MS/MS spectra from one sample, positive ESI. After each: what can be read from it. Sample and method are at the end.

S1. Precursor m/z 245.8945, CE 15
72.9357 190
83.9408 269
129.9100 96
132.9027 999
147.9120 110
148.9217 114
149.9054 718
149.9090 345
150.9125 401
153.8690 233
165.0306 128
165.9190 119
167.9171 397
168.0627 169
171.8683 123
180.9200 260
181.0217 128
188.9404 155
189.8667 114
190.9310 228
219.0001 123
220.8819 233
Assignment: Reads as inorganic or metal-containing ion. This scan alone may not settle the call. (p = 0.78). Observed at 0.1 min.

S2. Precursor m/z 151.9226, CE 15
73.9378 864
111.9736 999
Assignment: Reads as inorganic or metal-containing ion. This scan alone may not settle the call. (p = 0.75). Observed at 0.1 min.

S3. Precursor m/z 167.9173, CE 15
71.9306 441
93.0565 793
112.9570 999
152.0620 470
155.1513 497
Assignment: Reads as inorganic or metal-containing ion. This scan alone may not settle the call. (p = 0.78). Observed at 0.1 min.

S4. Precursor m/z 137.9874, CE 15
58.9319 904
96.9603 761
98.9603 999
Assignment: Reads as inorganic or metal-containing ion. This scan alone may not settle the call. (p = 0.78). Observed at 0.2 min.

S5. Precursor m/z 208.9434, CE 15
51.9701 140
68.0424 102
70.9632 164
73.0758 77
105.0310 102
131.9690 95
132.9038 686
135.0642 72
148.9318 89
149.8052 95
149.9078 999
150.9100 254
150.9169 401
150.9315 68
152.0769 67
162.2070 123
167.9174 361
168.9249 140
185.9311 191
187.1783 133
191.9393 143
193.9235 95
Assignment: Reads as inorganic or metal-containing ion. (p = 0.80). Observed at 0.3 min.

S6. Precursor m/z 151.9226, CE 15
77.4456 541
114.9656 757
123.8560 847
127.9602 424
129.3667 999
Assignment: Reads as inorganic or metal-containing ion. This scan alone may not settle the call. (p = 0.71). Observed at 0.3 min.

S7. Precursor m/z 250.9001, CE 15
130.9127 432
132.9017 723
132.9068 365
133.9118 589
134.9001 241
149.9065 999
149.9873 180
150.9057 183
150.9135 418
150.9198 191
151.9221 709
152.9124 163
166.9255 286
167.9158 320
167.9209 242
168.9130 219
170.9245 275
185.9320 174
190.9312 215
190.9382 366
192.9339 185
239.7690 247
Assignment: Reads as inorganic or metal-containing ion. This scan alone may not settle the call. (p = 0.78). Observed at 0.3 min.

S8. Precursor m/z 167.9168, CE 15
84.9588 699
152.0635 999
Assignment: Reads as inorganic or metal-containing ion. This scan alone may not settle the call. (p = 0.78). Observed at 0.3 min.

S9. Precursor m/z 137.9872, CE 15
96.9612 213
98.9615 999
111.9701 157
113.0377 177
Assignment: Reads as inorganic or metal-containing ion. (p = 0.80). Observed at 0.4 min.

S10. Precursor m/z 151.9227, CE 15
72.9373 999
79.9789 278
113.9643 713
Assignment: Reads as inorganic or metal-containing ion. This scan alone may not settle the call. (p = 0.78). Observed at 0.4 min.

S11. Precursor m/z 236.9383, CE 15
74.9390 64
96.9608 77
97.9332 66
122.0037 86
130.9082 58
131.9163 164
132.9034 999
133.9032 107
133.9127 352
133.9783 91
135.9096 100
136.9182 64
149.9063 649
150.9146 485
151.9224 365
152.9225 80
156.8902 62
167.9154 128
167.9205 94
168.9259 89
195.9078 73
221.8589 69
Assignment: Reads as inorganic or metal-containing ion. (p = 0.80). Observed at 0.4 min.

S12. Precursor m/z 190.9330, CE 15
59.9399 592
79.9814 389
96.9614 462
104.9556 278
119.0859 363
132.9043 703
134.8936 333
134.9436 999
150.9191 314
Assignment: Reads as inorganic or metal-containing ion. This scan alone may not settle the call. (p = 0.78). Observed at 0.5 min.

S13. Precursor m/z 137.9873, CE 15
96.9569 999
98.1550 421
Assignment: Reads as inorganic or metal-containing ion. This scan alone may not settle the call. (p = 0.77). Observed at 0.5 min.

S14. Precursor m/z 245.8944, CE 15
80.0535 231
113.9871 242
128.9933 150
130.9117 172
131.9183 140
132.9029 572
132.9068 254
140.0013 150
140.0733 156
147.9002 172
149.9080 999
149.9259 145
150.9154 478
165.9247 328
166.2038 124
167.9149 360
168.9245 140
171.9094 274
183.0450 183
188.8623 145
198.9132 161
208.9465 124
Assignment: Reads as inorganic or metal-containing ion. This scan alone may not settle the call. (p = 0.78). Observed at 0.5 min.

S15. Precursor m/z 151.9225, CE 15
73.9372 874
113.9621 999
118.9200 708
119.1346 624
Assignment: Reads as inorganic or metal-containing ion. This scan alone may not settle the call. (p = 0.76). Observed at 0.5 min.

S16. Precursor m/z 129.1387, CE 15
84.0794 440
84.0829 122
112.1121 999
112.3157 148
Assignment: Neutral losses: NH3 to 112.1121. The ion is C7H17N2+. Possibly formed in the source. (p = 1.00). Observed at 0.6 min.

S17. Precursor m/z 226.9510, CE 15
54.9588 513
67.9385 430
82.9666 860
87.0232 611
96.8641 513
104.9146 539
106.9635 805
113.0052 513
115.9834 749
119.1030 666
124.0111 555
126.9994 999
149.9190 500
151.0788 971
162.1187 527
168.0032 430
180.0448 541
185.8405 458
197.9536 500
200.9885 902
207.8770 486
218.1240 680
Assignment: Probably not a sample metabolite as such: salt cluster ion, C3HO4F3Na3+. This scan alone may not settle the call. (p = 0.95). Observed at 0.6 min.

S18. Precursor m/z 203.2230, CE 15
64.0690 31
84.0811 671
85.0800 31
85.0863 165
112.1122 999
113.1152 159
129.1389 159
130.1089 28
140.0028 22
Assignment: Likely Spermine, NCCCNCCCCNCCCN (C10H26N4, [M+H]+). Some main peaks are unassigned, so the spectrum may be mixed. Observed at 0.7 min.

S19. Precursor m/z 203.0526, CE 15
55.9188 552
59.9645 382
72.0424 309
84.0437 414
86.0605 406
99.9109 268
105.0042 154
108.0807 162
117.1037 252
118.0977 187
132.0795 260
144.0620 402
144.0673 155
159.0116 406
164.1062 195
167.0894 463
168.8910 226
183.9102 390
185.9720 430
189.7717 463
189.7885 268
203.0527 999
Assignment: Tentative composition C6H12NaO6+. Possibly formed in the source. Some main peaks are unassigned, so the spectrum may be mixed. Observed at 0.8 min.

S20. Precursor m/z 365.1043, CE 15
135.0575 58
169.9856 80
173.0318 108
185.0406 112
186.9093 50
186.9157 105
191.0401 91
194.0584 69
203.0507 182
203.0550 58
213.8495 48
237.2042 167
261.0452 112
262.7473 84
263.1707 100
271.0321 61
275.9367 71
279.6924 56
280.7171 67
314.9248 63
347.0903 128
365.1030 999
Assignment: Neutral losses: C6H12O6 to 185.0406. Tentative composition C12H22NaO11+. Observed at 0.8 min.

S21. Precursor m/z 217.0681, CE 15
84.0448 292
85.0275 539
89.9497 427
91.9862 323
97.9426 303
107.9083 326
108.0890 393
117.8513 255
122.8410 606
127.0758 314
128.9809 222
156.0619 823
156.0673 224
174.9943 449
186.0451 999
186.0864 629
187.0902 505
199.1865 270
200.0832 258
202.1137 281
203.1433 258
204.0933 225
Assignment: Neutral losses: C5H8O4 to 85.0275. No confident formula. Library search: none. Observed at 0.9 min.

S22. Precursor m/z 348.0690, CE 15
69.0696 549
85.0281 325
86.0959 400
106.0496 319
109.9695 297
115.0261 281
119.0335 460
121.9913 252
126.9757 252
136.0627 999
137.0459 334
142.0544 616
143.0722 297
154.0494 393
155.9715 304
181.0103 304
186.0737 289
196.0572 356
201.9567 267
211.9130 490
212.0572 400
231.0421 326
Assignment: Tentative composition C10H15N5O7P+. This scan alone may not settle the call. (p = 0.83). Observed at 0.9 min.

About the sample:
Mass spectrometer: Waters SYNAPT G2-S
